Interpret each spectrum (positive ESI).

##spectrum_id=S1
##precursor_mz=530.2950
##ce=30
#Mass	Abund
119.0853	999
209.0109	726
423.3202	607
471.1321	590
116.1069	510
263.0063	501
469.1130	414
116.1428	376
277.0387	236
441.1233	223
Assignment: Low-mass fragments fit 119.0853 C9H11+, 116.1428 C7H18N+, 116.1069 C6H14NO+. Retention 1.1 min.

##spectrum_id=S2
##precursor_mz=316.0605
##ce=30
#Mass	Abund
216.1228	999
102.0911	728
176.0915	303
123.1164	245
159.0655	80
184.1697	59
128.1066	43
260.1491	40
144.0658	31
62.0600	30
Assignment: Low-mass fragments fit 102.0911 C5H12NO+. The spectrum may be mixed. Retention 0.8 min.

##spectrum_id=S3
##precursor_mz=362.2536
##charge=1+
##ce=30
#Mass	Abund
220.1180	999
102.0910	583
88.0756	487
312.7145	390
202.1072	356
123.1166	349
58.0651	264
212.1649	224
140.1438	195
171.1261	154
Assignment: Ion formula probably C18H36NO6+. Confidence 0.56. The spectrum may be mixed. Retention 0.9 min.
Peaks: 220.1180 C9H18NO5+ (C9H18O lost) | 212.1649 C12H22NO2+ (C6H14O4 lost) | 202.1072 C9H16NO4+ (C9H20O2 lost) | 140.1438 C9H18N+ | 123.1166 C9H15+ | 102.0910 C5H12NO+ | 88.0756 C4H10NO+ | 58.0651 C3H8N+

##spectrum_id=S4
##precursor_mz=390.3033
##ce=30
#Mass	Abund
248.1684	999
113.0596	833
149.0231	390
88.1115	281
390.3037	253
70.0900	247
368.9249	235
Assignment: Low-mass fragments fit 113.0596 C6H9O2+, 88.1115 C5H14N+. The spectrum may be mixed. Retention 1.0 min.

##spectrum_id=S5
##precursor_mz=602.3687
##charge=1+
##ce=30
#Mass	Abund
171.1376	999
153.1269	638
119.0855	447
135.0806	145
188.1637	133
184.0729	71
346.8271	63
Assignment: Ranked ion formulas (unconfirmed): C34H52NO8+ (score 0.84, explains 93%). Top candidate: [M+H]+ of C34H51NO8. If C34H52NO8+: peaks explained: 188.1637 C10H22NO2+, 171.1376 C10H19O2+, 153.1269 C10H17O+, 135.0806 C9H11O+, 119.0855 C9H11+. Retention 0.8 min.

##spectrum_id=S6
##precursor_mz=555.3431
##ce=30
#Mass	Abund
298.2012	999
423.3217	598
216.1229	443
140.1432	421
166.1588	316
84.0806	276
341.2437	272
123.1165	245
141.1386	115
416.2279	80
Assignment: Ion formula probably C32H47N2O6+. This ion alone may not settle the call. Confidence 0.54. The spectrum may be mixed. Retention 0.8 min.
Peaks: 423.3217 C24H43N2O4+ (C8H4O2 lost) | 341.2437 C18H33N2O4+ | 298.2012 C16H28NO4+ | 216.1229 C10H18NO4+ | 166.1588 C11H20N+ | 141.1386 C8H17N2+ | 140.1432 C9H18N+ | 123.1165 C9H15+ | 84.0806 C5H10N+

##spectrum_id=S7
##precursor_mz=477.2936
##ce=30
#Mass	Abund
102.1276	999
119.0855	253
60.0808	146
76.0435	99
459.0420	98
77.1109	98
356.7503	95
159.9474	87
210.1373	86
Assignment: Low-mass fragments fit 119.0855 C9H11+, 102.1276 C6H16N+, 60.0808 C3H10N+. The spectrum may be mixed. Retention 0.8 min.

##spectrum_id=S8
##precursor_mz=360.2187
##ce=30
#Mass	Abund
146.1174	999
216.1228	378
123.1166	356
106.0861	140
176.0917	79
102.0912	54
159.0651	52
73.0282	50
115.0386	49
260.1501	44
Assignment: Low-mass fragments fit 159.0651 C7H11O4+, 146.1174 C7H16NO2+, 123.1166 C9H15+, 106.0861 C4H12NO2+, 102.0912 C5H12NO+, 73.0282 C3H5O2+. The spectrum may be mixed. Retention 0.8 min.

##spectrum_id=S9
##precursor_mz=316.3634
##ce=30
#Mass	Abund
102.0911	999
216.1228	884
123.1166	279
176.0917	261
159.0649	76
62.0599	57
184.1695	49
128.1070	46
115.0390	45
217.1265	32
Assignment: Low-mass fragments fit 102.0911 C5H12NO+, 62.0599 C2H8NO+. The spectrum may be mixed. Retention 0.8 min.

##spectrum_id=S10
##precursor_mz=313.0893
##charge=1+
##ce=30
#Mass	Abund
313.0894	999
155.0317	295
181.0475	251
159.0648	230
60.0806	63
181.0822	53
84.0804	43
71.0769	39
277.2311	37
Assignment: Losses from the precursor: C5H8O4 to 181.0475. Low-mass fragments fit 159.0648 C7H11O4+, 84.0804 C5H10N+, 60.0806 C3H10N+. Retention 0.8 min.

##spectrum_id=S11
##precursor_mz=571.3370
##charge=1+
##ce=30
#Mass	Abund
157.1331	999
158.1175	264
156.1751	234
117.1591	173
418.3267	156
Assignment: Low-mass fragments fit 158.1175 C8H16NO2+, 157.1331 C8H17N2O+. Retention 0.8 min.

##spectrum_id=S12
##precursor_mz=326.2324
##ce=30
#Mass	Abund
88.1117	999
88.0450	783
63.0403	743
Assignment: Ion formula C18H32NO4+; adduct and structure open. The spectrum may be mixed. Retention 1.0 min.

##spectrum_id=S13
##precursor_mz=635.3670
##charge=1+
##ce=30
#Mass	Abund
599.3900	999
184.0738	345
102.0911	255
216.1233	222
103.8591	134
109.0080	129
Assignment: Losses from the precursor: HCl to 599.3900. Low-mass fragments fit 102.0911 C5H12NO+. Retention 0.9 min.

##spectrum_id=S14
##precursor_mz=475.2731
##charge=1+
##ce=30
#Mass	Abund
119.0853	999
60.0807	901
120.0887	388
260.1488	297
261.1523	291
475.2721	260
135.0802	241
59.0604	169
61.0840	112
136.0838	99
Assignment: Low-mass fragments fit 135.0802 C9H11O+, 119.0853 C9H11+, 60.0807 C3H10N+, 59.0604 C2H7N2+. The spectrum may be mixed. Retention 0.9 min.

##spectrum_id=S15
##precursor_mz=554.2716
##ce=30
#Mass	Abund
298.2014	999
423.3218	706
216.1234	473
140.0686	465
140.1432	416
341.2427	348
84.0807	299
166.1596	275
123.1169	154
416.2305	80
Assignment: Low-mass fragments fit 140.1432 C9H18N+, 123.1169 C9H15+, 84.0807 C5H10N+. Possible markers: 84.0807 (lysine or pipecolate immonium). Retention 0.8 min.

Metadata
Sample origin: Caenorhabditis elegans
Mass spectrometer: Thermo Orbitrap ID-X Tribrid
Material: whole worms (day 1 adults)
Method: positive mode lipidomics, C18
Time: day 1 adult
Genotype: osm-8(dr170) mutant
Medium: NGM plates with OP50, 51 mM NaCl
Sample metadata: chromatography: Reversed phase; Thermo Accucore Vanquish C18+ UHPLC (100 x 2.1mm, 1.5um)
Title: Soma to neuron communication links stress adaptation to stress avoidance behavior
